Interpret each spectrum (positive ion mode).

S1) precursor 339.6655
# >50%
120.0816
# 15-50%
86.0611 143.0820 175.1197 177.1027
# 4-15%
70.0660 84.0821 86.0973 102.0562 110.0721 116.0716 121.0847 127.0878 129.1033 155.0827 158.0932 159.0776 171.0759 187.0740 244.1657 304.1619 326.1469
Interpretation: Small ions: 129.1033 C6H13N2O+, 120.0816 C8H10N+, 116.0716 C5H10NO2+, 110.0721 C5H8N3+, 86.0973 C5H12N+, 86.0611 C4H8NO+, 70.0660 C4H8N+. No confident formula. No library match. tR 65 s.

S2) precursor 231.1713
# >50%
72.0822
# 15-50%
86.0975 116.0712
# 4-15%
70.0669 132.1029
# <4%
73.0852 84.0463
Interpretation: Tentatively H-Ile-Val-OH, CCC(C)C(N)C(=O)NC(C(=O)O)C(C)C or a related isomer (C11H22N2O3, [M+H]+). Likely class: Carboxylic acids and derivatives. A better scan would help confirm this. (p = 0.55). tR 66 s.
Annotated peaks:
  132.1029 C6H14NO2+ loss of C5H9NO
  116.0712 C5H10NO2+ loss of C6H13NO
  86.0975 C5H12N+ loss of C6H11NO3
  72.0822 C4H10N+ loss of C7H13NO3
Chance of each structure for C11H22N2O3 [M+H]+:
  H-Ile-Val-OH, CCC(C)C(N)C(=O)NC(C(=O)O)C(C)C: 0.10
  Leucylvaline, CC(C)CC(N)C(=O)NC(C(=O)O)C(C)C: 0.08
  not listed: 0.82

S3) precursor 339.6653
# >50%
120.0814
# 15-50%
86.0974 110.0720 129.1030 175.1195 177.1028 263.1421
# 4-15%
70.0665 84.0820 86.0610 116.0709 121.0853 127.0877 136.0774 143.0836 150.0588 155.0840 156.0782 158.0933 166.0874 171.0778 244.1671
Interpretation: Small ions: 129.1030 C6H13N2O+, 127.0877 C6H11N2O+, 120.0814 C8H10N+, 116.0709 C5H10NO2+, 110.0720 C5H8N3+, 86.0974 C5H12N+, 86.0610 C4H8NO+. No confident formula. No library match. tR 68 s.

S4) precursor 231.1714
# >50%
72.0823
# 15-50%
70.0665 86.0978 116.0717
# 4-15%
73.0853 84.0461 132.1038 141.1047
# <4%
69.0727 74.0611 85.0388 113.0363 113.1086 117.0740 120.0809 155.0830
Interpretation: Tentatively H-Ile-Val-OH, CCC(C)C(N)C(=O)NC(C(=O)O)C(C)C or a related isomer (C11H22N2O3, [M+H]+). Likely class: Carboxylic acids and derivatives. A better scan would help confirm this. (p = 0.55). tR 68 s.
Annotated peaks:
  116.0717 C5H10NO2+ loss of C6H13NO
  86.0978 C5H12N+ loss of C6H11NO3
  72.0823 C4H10N+ loss of C7H13NO3
  70.0665 C4H8N+ loss of C7H15NO3
Chance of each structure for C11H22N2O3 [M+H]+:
  H-Ile-Val-OH, CCC(C)C(N)C(=O)NC(C(=O)O)C(C)C: 0.10
  Leucylvaline, CC(C)CC(N)C(=O)NC(C(=O)O)C(C)C: 0.08
  not listed: 0.82

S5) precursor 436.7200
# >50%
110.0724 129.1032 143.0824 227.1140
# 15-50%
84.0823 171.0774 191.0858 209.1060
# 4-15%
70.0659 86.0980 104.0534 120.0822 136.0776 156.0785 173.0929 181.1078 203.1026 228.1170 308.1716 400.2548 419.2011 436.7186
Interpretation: Small ions: 173.0929 C7H13N2O3+, 171.0774 C7H11N2O3+, 143.0824 C6H11N2O2+, 129.1032 C6H13N2O+, 120.0822 C8H10N+, 110.0724 C5H8N3+, 70.0659 C4H8N+. No confident formula. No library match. tR 69 s.

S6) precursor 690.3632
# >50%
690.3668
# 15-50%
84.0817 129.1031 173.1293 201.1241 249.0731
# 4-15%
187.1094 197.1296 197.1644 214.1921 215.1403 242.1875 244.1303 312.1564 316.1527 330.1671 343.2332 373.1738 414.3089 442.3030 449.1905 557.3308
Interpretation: Small ions: 129.1031 C6H13N2O+, 84.0817 C5H10N+. Ranked ion formulas (unconfirmed): C36H48N7O7+, score 0.09. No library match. tR 71 s.

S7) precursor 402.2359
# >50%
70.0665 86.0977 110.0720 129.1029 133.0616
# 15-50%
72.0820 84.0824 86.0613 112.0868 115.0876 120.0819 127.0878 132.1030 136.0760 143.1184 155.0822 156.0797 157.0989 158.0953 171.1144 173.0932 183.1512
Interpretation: Ion C17H32N5O6+, likely [M+H]+ of C17H31N5O6; structure open. A better scan would help confirm this. (p = 0.87). tR 71 s.
Annotated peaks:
  183.1512 C10H19N2O+
  173.0932 C7H13N2O3+
  171.1144 C8H15N2O2+
  157.0989 C7H13N2O2+
  155.0822 C7H11N2O2+
  143.1184 C7H15N2O+
  136.0760 C8H10NO+
  133.0616 C4H9N2O3+
  132.1030 C6H14NO2+
  129.1029 C6H13N2O+
  127.0878 C6H11N2O+
  120.0819 C8H10N+
  115.0876 C5H11N2O+
  112.0868 C5H10N3+
  110.0720 C5H8N3+
  86.0977 C5H12N+
  86.0613 C4H8NO+
  84.0824 C5H10N+
  72.0820 C4H10N+
  70.0665 C4H8N+

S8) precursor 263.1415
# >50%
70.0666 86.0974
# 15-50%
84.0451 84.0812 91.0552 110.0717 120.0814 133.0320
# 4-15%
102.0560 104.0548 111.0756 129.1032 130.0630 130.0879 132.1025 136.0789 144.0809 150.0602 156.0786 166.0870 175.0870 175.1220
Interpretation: Small ions: 132.1025 C6H14NO2+, 129.1032 C6H13N2O+, 120.0814 C8H10N+, 102.0560 C4H8NO2+, 91.0552 C7H7+, 86.0974 C5H12N+, 84.0812 C5H10N+, 84.0451 C4H6NO+. No confident formula. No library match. tR 72 s.

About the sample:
Acquired on: impact HD
Study design: Four human gut bacteria were grown anaerobically for 48 h in diluted BHI medium, some with a mix of reference chemical compounds added. Extracts were analysed by LC-MS/MS to find microbial biotransformation of the compounds. Uninoculated medium controls are included.
Preparation in this study: Anaerobic culture in diluted BHI, 48 h; extraction with 50% methanol-water; UltiMate 3000 UPLC, Kinetex C18 column (50x2.1 mm, 1.7 um), Bruker Maxis Impact Q-TOF, ESI positive mode.
Run type: medium control
Medium: diluted BHI
Extract: methanol-water (1:1)
Time: 48 h
Setting: anaerobic
Material: culture medium
Treatment: reference chemical compound mix
Project: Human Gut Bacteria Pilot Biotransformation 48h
Tags: Anaerobic bacteria, Human gut microbiome, Biotransformation
